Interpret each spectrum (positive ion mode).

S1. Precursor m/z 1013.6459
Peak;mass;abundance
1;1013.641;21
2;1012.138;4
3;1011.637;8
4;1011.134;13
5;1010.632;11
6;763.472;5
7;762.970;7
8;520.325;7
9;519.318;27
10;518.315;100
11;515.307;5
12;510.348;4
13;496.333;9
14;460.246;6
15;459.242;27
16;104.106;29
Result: Composition C48H100N2NaO14P2+; not identified further. Retention 7.0 min.

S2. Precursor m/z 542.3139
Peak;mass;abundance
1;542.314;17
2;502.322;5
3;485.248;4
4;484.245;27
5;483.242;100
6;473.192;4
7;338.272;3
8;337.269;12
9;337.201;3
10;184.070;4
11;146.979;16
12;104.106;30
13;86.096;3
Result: Composition C26H50NNaO7P+; not identified further. Retention 6.8 min.

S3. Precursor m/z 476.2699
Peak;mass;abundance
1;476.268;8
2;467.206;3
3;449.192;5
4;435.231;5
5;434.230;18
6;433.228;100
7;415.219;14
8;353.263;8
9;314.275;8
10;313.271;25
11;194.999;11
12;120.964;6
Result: A weak lead: LPE 16:0, C21H44NO7P, [M+Na]+. Estimated probability 0.60. Retention 7.0 min.
Fragment ions: 313.271 = C19H37O3+ | 353.263 = C19H38NaO4+ | 415.219 = C19H37NaO6P+ loss of C2H7NO | 433.228 = C19H39NaO7P+ loss of C2H5N | 476.268 = precursor

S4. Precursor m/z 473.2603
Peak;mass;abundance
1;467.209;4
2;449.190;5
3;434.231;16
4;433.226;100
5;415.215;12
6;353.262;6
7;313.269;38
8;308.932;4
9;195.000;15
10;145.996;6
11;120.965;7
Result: Composition C22H43NaO7P+; not identified further. This ion alone may not settle the call. Much of the strong signal is not assigned to this ion. Retention 7.0 min.

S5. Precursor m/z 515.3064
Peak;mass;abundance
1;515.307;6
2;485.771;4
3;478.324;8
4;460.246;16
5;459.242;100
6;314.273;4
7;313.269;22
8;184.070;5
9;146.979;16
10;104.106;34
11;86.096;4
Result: Mass differences fit C4H8 to 459.242. Low-mass fragments fit 104.106 C5H14NO+. Often a marker: 104.106 (choline); isomers are possible. Retention 7.0 min.

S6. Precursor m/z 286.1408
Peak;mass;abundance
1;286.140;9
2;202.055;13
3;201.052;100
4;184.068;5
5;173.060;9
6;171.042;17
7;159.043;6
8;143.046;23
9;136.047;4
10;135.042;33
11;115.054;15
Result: Ion formula probably C17H20NO3+. May be an in-source fragment. Much of the strong signal is not assigned to this ion. Retention 6.9 min.

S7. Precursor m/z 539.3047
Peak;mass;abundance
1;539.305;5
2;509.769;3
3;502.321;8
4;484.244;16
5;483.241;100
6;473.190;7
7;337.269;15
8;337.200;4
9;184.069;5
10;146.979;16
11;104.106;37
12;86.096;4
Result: Mass differences fit C4H8 to 483.241. Low-mass fragments fit 104.106 C5H14NO+. Often a marker: 104.106 (choline); isomers are possible. Retention 6.8 min.

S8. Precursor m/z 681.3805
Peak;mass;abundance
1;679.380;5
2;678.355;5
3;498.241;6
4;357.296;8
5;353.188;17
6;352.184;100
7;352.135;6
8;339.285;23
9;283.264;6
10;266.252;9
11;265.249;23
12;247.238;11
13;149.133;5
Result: Ranked ion formulas (unconfirmed): C34H58NaO12+ (89% of fragment height). Retention 7.0 min.

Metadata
Source given for the study: food metagenome
MS platform: maXis
Material: food
Extract: ethanol-water
Method: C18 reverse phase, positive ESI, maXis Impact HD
Project: GFOP - Food - Plate1-26;28
